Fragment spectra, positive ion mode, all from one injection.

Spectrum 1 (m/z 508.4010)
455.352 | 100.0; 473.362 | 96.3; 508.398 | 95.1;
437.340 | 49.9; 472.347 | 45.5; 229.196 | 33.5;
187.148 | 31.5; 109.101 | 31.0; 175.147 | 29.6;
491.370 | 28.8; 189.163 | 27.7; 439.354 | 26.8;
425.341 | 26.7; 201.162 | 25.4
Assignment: Best ion formula, uncertain: C30H54NO5+. It comes off at 9.6 min.
Peak formulas, by exact mass: m/z 508.398 C30H54NO5+ (precursor); m/z 473.362 C30H49O4+; m/z 455.352 C30H47O3+; m/z 437.340 C30H45O2+; m/z 425.341 C29H45O2+; m/z 229.196 C17H25+; m/z 187.148 C14H19+; m/z 109.101 C8H13+

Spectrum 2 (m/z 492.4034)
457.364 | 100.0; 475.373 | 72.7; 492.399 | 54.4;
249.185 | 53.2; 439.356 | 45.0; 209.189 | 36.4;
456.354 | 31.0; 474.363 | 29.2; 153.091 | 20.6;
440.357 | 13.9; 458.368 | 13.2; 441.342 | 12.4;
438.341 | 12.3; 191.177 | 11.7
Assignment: Formula candidates: C25H54N3O6+ (65% of fragment height). Precursor loses NH3 to 475.373, H2O + NH3 to 457.364. It comes off at 9.9 min.

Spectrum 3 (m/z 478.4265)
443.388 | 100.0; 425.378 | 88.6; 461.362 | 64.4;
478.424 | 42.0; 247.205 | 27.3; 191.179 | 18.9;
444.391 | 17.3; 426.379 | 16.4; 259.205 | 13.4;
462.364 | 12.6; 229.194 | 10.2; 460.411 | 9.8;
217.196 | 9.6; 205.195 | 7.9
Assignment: [M+NH4]+ of C30H52O3; a weak lead is Cabraleadiol, CC(C)(O)C1CCC(C)(C2CCC3(C)C2CCC2C4(C)CCC(O)C(C)(C)C4CCC23C)O1 or something close to it. It comes off at 9.4 min.
Peak formulas, by exact mass: m/z 478.424 C30H56NO3+ (precursor); m/z 443.388 C30H51O2+; m/z 425.378 C30H49O+; m/z 259.205 C18H27O+; m/z 247.205 C17H27O+; m/z 217.196 C16H25+; m/z 205.195 C15H25+
Candidates for C30H52O3 [M+NH4]+, with the chance of each: 18% Cabraleadiol, CC(C)(O)C1CCC(C)(C2CCC3(C)C2CCC2C4(C)CCC(O)C(C)(C)C4CCC23C)O1; 4% C=C(CCC(O)C(C)(C)O)C1CCC2(C)C1CCC1C3(C)CCC(O)C(C)(C)C3CCC12C; 3% Protopanaxadiol, CC(C)=CCCC(C)(O)C1CCC2(C)C1C(O)CC1C3(C)CCC(O)C(C)(C)C3CCC12C; 75% other

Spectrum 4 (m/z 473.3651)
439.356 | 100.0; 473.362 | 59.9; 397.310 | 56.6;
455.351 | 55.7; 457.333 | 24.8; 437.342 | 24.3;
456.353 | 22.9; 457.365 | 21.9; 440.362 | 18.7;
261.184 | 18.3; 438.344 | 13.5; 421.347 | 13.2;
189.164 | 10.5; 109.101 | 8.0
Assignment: Composition C30H49O4+; not identified further. Likely class: Prenol lipids. It comes off at 9.4 min.
Peak formulas, by exact mass: m/z 473.362 C30H49O4+ (precursor); m/z 457.333 C29H45O4+; m/z 455.351 C30H47O3+; m/z 437.342 C30H45O2+; m/z 397.310 C27H41O2+; m/z 261.184 C17H25O2+; m/z 109.101 C8H13+

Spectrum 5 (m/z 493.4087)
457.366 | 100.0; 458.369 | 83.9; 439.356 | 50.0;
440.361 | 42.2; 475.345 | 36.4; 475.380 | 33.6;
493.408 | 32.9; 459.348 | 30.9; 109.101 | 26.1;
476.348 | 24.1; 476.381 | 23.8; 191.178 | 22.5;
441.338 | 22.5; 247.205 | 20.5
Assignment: Best ion formula, uncertain: C30H54NO4+. What was isolated is the M+1 isotope of that ion. It comes off at 9.6 min.

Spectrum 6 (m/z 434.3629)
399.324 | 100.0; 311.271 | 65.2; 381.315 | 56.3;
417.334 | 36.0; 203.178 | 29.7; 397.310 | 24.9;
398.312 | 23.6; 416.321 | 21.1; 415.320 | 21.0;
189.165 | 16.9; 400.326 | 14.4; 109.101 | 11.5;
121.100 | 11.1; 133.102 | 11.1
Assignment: Best ion formula, uncertain: C27H48NO3+. It comes off at 9.7 min.
Peak formulas, by exact mass: m/z 417.334 C27H45O3+; m/z 399.324 C27H43O2+; m/z 381.315 C27H41O+; m/z 109.101 C8H13+
Candidates for C27H44O3 [M+NH4]+, with the chance of each: 23% Calcitriol, C=C1C(=CC=C2CCCC3(C)C2CCC3C(C)CCCC(C)(C)O)CC(O)CC1O; 5% Secalciferol, C=C1CCC(O)CC1=CC=C1CCCC2(C)C1CCC2C(C)CCC(O)C(C)(C)O; 72% other

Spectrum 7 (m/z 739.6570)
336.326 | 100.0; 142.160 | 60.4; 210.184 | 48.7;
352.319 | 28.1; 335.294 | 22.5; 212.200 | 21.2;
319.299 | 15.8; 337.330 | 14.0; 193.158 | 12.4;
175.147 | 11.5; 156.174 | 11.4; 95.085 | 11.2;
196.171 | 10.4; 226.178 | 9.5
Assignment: Low-mass fragments fit 156.174 C10H22N+, 142.160 C9H20N+, 95.085 C7H11+. It comes off at 9.5 min.

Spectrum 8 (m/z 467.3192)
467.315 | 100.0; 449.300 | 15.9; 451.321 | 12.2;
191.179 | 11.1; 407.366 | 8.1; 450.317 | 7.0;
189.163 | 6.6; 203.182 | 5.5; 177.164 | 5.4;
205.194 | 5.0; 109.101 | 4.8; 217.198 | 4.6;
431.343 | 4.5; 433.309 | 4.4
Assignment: Low-mass fragments fit 109.101 C8H13+. It comes off at 9.5 min.

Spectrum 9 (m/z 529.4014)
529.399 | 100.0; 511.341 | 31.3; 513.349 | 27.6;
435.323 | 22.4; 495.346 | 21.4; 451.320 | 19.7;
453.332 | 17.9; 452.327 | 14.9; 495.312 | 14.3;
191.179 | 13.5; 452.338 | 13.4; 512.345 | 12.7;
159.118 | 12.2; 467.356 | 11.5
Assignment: Composition C32H53N2O4+; not identified further. This ion alone may not settle the call. It comes off at 9.9 min.

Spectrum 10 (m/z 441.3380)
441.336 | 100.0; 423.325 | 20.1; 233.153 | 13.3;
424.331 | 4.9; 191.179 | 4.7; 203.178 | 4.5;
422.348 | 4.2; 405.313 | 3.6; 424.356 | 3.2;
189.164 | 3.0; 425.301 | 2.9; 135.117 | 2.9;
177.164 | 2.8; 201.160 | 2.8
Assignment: Likely formula C29H44O3 ([M+H]+, ion C29H45O3+). It comes off at 9.4 min.
Peak formulas, by exact mass: m/z 441.336 C29H45O3+ (precursor); m/z 423.325 C29H43O2+; m/z 405.313 C29H41O+; m/z 233.153 C15H21O2+; m/z 177.164 C13H21+

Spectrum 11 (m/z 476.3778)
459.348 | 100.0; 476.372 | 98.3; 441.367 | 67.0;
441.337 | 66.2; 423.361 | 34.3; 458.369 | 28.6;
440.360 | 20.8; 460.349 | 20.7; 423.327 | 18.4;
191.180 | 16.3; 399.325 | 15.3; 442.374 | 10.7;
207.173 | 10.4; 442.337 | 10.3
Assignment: Precursor loses NH3 to 459.348, H2O + NH3 to 441.337. It comes off at 10.0 min.

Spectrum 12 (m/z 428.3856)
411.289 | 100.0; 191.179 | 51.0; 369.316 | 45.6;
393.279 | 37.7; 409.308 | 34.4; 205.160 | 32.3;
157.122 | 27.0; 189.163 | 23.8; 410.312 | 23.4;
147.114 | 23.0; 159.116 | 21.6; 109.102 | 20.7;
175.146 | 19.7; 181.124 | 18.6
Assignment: Low-mass fragments fit 159.116 C12H15+, 109.102 C8H13+. It comes off at 9.5 min.

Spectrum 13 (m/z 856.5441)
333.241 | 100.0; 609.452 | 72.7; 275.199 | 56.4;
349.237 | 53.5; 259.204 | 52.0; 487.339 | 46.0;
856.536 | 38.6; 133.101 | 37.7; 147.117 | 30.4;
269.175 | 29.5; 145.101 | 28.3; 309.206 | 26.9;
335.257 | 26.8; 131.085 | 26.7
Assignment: Low-mass fragments fit 147.117 C11H15+, 145.101 C11H13+, 131.085 C10H11+. It comes off at 9.4 min.

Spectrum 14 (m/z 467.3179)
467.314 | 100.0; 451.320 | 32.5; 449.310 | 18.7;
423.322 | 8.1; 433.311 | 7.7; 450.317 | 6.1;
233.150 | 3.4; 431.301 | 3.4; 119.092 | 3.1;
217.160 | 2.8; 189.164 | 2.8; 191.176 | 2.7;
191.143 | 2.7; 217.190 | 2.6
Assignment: Composition C30H43O4+; not identified further. It comes off at 9.9 min.

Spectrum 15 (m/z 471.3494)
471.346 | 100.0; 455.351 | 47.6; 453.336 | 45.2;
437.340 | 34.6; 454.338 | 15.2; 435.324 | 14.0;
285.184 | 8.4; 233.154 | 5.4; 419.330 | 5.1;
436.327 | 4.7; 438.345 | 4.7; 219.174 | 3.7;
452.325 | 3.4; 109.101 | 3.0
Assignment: Composition C30H47O4+; not identified further. It comes off at 9.5 min.

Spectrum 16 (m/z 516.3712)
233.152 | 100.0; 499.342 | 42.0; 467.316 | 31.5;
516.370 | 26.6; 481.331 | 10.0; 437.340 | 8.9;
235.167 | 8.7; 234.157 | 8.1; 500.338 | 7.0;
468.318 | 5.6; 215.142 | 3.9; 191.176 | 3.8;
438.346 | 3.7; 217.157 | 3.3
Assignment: Likely formula C31H46O5 ([M+NH4]+, ion C31H50NO5+). It comes off at 9.9 min.
Peak formulas, by exact mass: m/z 516.370 C31H50NO5+ (precursor); m/z 500.338 C30H46NO5+; m/z 499.342 C31H47O5+; m/z 481.331 C31H45O4+; m/z 467.316 C30H43O4+; m/z 437.340 C30H45O2+; m/z 233.152 C15H21O2+

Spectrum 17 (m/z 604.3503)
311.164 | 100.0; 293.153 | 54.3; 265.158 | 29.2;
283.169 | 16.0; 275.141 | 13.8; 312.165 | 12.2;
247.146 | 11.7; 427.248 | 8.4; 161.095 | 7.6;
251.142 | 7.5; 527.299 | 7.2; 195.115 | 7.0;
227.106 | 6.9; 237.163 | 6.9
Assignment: Best ion formula, uncertain: C33H50NO9+. It comes off at 9.8 min.
Peak formulas, by exact mass: m/z 527.299 C31H43O7+; m/z 427.248 C26H35O5+; m/z 311.164 C20H23O3+; m/z 293.153 C20H21O2+; m/z 283.169 C19H23O2+; m/z 265.158 C19H21O+; m/z 251.142 C18H19O+; m/z 237.163 C18H21+; m/z 227.106 C15H15O2+

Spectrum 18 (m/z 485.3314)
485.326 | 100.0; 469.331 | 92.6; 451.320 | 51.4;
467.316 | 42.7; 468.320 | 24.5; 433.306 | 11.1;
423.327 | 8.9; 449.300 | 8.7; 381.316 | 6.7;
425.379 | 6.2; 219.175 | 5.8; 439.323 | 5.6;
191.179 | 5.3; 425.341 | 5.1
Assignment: Composition C30H45O5+; not identified further. It comes off at 10.0 min.

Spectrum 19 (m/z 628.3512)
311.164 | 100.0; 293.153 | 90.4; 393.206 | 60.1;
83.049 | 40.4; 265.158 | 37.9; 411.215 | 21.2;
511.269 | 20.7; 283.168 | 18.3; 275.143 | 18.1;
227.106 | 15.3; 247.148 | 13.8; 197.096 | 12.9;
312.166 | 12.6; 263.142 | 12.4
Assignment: Formula candidates: C35H50NO9+ (100% of fragment height). It comes off at 9.9 min.

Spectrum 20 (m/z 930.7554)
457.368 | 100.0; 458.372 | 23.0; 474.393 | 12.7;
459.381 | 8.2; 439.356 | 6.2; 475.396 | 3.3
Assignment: Best ion formula, uncertain: C60H100NO6+. This scan alone may not settle the call. It comes off at 9.6 min.
Peak formulas, by exact mass: m/z 474.393 C30H52NO3+; m/z 459.381 C30H51O3+; m/z 457.368 C30H49O3+; m/z 439.356 C30H47O2+

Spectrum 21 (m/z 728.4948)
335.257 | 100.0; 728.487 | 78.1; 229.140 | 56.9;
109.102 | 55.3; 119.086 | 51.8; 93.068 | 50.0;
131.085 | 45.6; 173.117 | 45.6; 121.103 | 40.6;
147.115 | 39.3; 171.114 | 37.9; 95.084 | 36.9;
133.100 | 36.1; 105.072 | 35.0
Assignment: Low-mass fragments fit 131.085 C10H11+, 119.086 C9H11+. It comes off at 9.9 min.

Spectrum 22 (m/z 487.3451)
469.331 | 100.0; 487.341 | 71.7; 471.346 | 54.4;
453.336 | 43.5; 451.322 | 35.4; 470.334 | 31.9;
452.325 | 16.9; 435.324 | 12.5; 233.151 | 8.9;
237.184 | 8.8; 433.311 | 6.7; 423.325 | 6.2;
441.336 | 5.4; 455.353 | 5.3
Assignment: Composition C30H47O5+; not identified further. It comes off at 9.5 min.

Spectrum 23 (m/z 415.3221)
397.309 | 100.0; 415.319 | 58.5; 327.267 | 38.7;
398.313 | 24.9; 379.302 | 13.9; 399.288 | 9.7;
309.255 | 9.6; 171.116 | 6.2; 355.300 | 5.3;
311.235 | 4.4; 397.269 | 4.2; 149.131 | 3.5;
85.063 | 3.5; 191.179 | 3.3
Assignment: Likely formula C27H42O3 ([M+H]+, ion C27H43O3+). It comes off at 9.9 min.
Peak formulas, by exact mass: m/z 415.319 C27H43O3+ (precursor); m/z 399.288 C26H39O3+; m/z 397.309 C27H41O2+; m/z 355.300 C25H39O+; m/z 327.267 C23H35O+; m/z 171.116 C13H15+

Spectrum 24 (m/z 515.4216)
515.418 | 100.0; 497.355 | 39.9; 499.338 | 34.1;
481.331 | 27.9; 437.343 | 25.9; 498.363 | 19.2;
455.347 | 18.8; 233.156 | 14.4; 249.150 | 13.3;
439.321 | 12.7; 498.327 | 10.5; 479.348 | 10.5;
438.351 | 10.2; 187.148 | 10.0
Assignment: Best ion formula, uncertain: C32H55N2O3+. This ion alone may not settle the call. It comes off at 9.6 min.

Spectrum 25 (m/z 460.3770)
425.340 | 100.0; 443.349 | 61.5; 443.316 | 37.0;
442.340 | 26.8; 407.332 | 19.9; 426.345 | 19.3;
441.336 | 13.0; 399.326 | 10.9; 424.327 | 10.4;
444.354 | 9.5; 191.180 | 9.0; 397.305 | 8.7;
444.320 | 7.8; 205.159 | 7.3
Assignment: Precursor loses NH3 to 443.349, H2O + NH3 to 425.340. It comes off at 9.5 min.

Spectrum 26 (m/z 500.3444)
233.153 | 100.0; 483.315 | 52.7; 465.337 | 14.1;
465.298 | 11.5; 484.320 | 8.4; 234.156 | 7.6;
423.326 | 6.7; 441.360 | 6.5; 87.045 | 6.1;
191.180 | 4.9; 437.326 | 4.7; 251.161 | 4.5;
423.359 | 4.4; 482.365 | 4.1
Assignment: Precursor loses NH3 to 483.315. Low-mass fragments fit 87.045 C4H7O2+. It comes off at 10.0 min.

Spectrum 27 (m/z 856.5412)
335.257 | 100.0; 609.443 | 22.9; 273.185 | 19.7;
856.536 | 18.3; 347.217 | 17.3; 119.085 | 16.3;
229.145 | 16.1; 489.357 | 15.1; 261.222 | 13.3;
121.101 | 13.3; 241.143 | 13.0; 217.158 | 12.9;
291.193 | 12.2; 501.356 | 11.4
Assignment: Low-mass fragments fit 119.085 C9H11+. It comes off at 10.0 min.

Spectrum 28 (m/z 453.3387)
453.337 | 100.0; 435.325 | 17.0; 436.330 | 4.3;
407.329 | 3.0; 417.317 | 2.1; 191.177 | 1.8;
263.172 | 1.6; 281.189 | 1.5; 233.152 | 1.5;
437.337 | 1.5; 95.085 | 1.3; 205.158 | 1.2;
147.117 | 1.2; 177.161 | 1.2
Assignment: Likely formula C30H44O3 ([M+H]+, ion C30H45O3+). Likely class: Prenol lipids. It comes off at 9.6 min.
Peak formulas, by exact mass: m/z 453.337 C30H45O3+ (precursor); m/z 435.325 C30H43O2+; m/z 417.317 C30H41O+; m/z 407.329 C29H43O+; m/z 281.189 C20H25O+; m/z 233.152 C15H21O2+; m/z 205.158 C14H21O+; m/z 147.117 C11H15+; m/z 95.085 C7H11+

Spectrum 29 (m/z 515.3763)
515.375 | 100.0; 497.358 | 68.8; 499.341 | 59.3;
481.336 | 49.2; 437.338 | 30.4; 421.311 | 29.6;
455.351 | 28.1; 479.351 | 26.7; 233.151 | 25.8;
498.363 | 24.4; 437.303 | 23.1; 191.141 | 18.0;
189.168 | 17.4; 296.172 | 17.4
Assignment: Best ion formula, uncertain: C32H51O5+. It comes off at 9.7 min.

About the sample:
Source given for the study: eudicotyledons
Acquired on: Maxis II q-TOF
Preparation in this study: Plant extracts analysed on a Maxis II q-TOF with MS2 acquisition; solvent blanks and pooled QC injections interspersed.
Study: Various plant parts
Keywords: Euphorbia, LC-MS
